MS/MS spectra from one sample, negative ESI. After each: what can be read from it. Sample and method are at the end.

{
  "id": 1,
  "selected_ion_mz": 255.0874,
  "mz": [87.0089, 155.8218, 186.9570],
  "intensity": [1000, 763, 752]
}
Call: Ion formula C12H15O6-; adduct and structure open. A better scan would help confirm this. The spectrum may be mixed. RT 197 s. CE 30.

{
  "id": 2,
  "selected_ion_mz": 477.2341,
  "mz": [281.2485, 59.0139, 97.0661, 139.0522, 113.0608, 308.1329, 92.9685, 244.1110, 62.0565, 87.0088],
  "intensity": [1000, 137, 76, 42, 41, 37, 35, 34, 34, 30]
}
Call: Ion formula probably C22H37O11-. This ion alone may not settle the call. Confidence 0.77. The spectrum may be mixed. RT 197 s. CE 30.
Peak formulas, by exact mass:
59.0139 C2H3O2-
97.0661 C6H9O-
113.0608 C6H9O2-
281.2485 C18H33O2-

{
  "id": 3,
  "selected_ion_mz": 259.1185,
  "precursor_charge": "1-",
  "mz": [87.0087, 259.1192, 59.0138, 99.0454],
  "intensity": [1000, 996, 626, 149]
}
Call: Likely formula C11H18O4 ([M+HCOO]-, ion C12H19O6-). Confidence 0.80. RT 196 s. CE 30.
Peak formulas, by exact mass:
59.0138 C2H3O2-
87.0087 C3H3O3-
99.0454 C5H7O2-
259.1192 C12H19O6- precursor

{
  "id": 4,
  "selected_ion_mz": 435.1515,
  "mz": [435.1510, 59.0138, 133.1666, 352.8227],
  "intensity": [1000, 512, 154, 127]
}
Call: Ion formula probably C18H27O12-. A better scan would help confirm this. Confidence 0.71. The spectrum may be mixed. RT 197 s. CE 30.
Peak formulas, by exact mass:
59.0138 C2H3O2-
435.1510 C18H27O12- precursor

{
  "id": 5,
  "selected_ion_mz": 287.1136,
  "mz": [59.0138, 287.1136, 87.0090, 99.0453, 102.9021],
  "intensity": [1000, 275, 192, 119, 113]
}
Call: Ion formula probably C13H19O7-. Confidence 0.56. The spectrum may be mixed. RT 195 s. CE 30.
Peak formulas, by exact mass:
59.0138 C2H3O2-
87.0090 C3H3O3-
99.0453 C5H7O2-
287.1136 C13H19O7- precursor

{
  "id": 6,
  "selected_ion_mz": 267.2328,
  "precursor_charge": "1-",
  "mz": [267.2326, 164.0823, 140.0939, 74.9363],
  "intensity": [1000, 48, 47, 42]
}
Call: Ion formula C17H31O2-; adduct and structure open. A better scan would help confirm this. RT 195 s. CE 30.

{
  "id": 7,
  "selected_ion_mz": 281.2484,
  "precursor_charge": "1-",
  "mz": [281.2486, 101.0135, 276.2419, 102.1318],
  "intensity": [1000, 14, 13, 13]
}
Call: Ion formula probably C18H33O2-. Possibly formed in the source. RT 196 s. CE 30.

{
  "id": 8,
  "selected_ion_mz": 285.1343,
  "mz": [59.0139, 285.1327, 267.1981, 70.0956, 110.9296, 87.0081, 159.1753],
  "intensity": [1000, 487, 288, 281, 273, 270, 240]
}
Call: Ion formula C14H21O6-; adduct and structure open. A better scan would help confirm this. Confidence 0.91. The spectrum may be mixed. RT 196 s. CE 30.
Peak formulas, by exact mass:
59.0139 C2H3O2-
87.0081 C3H3O3-
285.1327 C14H21O6- precursor

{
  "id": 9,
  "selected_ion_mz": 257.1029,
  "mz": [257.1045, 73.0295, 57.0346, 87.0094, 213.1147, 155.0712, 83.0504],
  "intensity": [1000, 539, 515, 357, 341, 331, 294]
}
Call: Ion formula C12H17O6-; adduct and structure open. A better scan would help confirm this. Confidence 0.97. RT 196 s. CE 30.
Peak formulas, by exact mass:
57.0346 C3H5O-
73.0295 C3H5O2-
83.0504 C5H7O-
87.0094 C3H3O3-
155.0712 C8H11O3-
257.1045 C12H17O6- precursor

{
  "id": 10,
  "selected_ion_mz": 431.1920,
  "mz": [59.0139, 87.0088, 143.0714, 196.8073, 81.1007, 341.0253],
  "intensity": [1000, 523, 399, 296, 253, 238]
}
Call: Ion formula probably C20H31O10-. Confidence 0.69. The spectrum may be mixed. RT 197 s. CE 30.
Peak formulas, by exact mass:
59.0139 C2H3O2-
87.0088 C3H3O3-
143.0714 C7H11O3-

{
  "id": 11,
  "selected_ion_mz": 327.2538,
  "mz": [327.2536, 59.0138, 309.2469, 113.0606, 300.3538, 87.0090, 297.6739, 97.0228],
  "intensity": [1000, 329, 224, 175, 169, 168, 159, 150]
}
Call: Ion formula C19H35O4-; adduct and structure open. A better scan would help confirm this. The spectrum may be mixed. RT 197 s. CE 30.

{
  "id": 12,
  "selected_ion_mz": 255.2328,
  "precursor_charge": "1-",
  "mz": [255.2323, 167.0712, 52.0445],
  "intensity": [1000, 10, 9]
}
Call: Ion formula probably C16H31O2-. A better scan would help confirm this. RT 198 s. CE 30.

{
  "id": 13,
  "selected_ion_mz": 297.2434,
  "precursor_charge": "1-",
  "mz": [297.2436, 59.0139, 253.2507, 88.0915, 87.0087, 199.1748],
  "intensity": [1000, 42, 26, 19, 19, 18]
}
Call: Ion formula C18H33O3-; adduct and structure open. RT 195 s. CE 30.

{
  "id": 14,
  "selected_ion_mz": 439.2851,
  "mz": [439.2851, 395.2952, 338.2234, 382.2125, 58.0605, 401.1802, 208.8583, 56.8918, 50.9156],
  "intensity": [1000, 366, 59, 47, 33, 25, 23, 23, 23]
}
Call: Likely formula C28H40O4 ([M-H]-, ion C28H39O4-). A better scan would help confirm this. Confidence 0.91. RT 195 s. CE 30.
Peak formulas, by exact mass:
395.2952 C27H39O2-
439.2851 C28H39O4- precursor
Candidates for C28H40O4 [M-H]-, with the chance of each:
CCC1C(=C=O)C2C3CCC(C(C)CCC(=O)O)C3(C)CCC2C2(C)CCC(=C=O)CC12 14%
CC(C)C1=CC23CCC4C(C)(C(=O)O)CCCC4(C)C2CC1C1C2CC(CC2C(=O)O)C13 4%
13'-carboxy-gamma-tocotrienol, CC(=CCCC(C)=CCCC1(C)CCc2cc(O)c(C)c(C)c2O1)CCC=C(C)C(=O)O 3%
none of these 79%

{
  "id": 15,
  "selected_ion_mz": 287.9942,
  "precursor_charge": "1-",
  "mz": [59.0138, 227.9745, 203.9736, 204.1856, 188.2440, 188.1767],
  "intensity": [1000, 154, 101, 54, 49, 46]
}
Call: Precursor loses C2H4O2 to 227.9745. Ranked ion formulas (unconfirmed): C10H8Cl2N3O3- (score 0.31, explains 72%); C8H8N3O5P2- (score 0.21, explains 72%). RT 196 s. CE 30.

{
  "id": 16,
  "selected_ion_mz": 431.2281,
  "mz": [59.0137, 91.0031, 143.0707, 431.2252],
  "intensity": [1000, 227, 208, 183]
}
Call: Ion formula probably C21H35O9-. Confidence 0.86. The spectrum may be mixed. RT 198 s. CE 30.
Peak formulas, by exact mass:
59.0137 C2H3O2-
91.0031 C2H3O4-
143.0707 C7H11O3-
431.2252 C21H35O9- precursor

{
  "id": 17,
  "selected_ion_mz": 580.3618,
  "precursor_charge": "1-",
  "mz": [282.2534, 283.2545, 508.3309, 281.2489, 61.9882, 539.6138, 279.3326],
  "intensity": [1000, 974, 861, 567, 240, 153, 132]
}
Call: Ion formula C28H55NO9P-; adduct and structure open. A better scan would help confirm this. RT 194 s. CE 30.

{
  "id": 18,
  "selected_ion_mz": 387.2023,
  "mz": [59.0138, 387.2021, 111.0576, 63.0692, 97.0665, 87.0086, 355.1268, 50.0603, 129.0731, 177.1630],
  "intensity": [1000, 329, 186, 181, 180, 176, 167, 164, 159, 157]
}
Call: Ion formula C19H31O8-; adduct and structure open. A better scan would help confirm this. Confidence 0.97. The spectrum may be mixed. RT 198 s. CE 30.
Peak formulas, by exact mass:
59.0138 C2H3O2-
87.0086 C3H3O3-
97.0665 C6H9O-
387.2021 C19H31O8- precursor

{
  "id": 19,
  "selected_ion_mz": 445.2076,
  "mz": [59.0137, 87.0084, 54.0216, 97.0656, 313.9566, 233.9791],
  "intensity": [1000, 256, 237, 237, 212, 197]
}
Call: Ion formula probably C21H33O10-. A better scan would help confirm this. Confidence 0.77. The spectrum may be mixed. RT 197 s. CE 30.
Peak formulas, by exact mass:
59.0137 C2H3O2-
87.0084 C3H3O3-
97.0656 C6H9O-

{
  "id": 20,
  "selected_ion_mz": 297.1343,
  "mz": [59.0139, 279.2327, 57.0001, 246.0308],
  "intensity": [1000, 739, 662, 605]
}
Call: Ion formula probably C15H21O6-. The spectrum may be mixed. RT 197 s. CE 30.

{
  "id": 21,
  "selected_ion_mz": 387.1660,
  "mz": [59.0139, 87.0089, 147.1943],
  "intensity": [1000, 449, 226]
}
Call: Ion formula probably C18H27O9-. Confidence 0.72. The spectrum may be mixed. RT 197 s. CE 30.
Peak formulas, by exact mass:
59.0139 C2H3O2-
87.0089 C3H3O3-

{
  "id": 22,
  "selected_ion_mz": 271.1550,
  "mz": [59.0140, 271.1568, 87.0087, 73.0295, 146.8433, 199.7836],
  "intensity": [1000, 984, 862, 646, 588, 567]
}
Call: Ion formula probably C14H23O5-. Confidence 0.73. The spectrum may be mixed. RT 196 s. CE 30.
Peak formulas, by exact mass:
59.0140 C2H3O2-
73.0295 C3H5O2-
87.0087 C3H3O3-
271.1568 C14H23O5- precursor

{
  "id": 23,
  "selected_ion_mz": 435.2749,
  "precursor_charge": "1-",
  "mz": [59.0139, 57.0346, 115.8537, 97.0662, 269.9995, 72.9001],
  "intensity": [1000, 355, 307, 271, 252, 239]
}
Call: Ion formula probably C25H39O6-. Confidence 0.64. The spectrum may be mixed. RT 195 s. CE 30.
Peak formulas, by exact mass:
57.0346 C3H5O-
59.0139 C2H3O2-
97.0662 C6H9O-
Candidates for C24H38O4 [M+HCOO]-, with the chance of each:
Dioctyl Phthalate, CCCCCCCCOC(=O)c1ccccc1C(=O)OCCCCCCCC 30%
none of these 70%

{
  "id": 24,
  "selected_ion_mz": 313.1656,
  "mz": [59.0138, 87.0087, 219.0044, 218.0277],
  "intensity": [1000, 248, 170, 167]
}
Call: Likely formula C16H26O6 ([M-H]-, ion C16H25O6-). Confidence 0.71. The spectrum may be mixed. RT 195 s. CE 30.
Peak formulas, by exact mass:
59.0138 C2H3O2-
87.0087 C3H3O3-

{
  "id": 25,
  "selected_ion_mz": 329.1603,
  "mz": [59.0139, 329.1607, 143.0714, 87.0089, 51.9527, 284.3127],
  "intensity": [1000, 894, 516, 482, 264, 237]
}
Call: Ion formula probably C16H25O7-. Confidence 0.85. The spectrum may be mixed. RT 195 s. CE 30.
Peak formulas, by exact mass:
59.0139 C2H3O2-
87.0089 C3H3O3-
143.0714 C7H11O3-
329.1607 C16H25O7- precursor

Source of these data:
Organism: Caenorhabditis elegans
Mass spectrometer: Thermo Orbitrap ID-X Tribrid
Material: whole worms (day 1 adults)
Genotype: wild type
Medium: NGM plates with OP50, 51 mM NaCl
Method: negative mode lipidomics, C18
Time: day 1 adult
This injection: sample source: C.Elegans tissue
Study: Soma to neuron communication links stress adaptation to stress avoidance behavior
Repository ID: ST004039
